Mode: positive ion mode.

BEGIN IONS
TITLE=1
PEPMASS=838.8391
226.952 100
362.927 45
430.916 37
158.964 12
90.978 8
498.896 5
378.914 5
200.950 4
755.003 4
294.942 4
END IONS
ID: Reads as salt cluster ion (C9H8O17F12P2Na7+). Confidence 0.76. RT 421 s.

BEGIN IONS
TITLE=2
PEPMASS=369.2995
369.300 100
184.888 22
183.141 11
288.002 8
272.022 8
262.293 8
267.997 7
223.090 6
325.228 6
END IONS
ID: Ion formula probably C22H41O4+. RT 421 s.

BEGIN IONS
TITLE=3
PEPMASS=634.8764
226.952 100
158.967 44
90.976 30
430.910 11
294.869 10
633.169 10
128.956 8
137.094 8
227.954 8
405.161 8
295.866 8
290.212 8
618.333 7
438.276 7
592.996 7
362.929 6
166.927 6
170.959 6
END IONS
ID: Likely inorganic or metal-containing ion. This scan alone may not settle the call. Confidence 0.78. RT 421 s.

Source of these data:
Species: Lactobacillus gasseri
Instrument: maXis
Study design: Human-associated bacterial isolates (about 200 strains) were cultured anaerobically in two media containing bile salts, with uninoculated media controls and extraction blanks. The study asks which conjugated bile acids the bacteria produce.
Material: bacterial culture
Time: 72 h anaerobic incubation
Medium: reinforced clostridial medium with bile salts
Strain: Lactobacillus gasseri EX336960VC06
Extract: methanol
Method: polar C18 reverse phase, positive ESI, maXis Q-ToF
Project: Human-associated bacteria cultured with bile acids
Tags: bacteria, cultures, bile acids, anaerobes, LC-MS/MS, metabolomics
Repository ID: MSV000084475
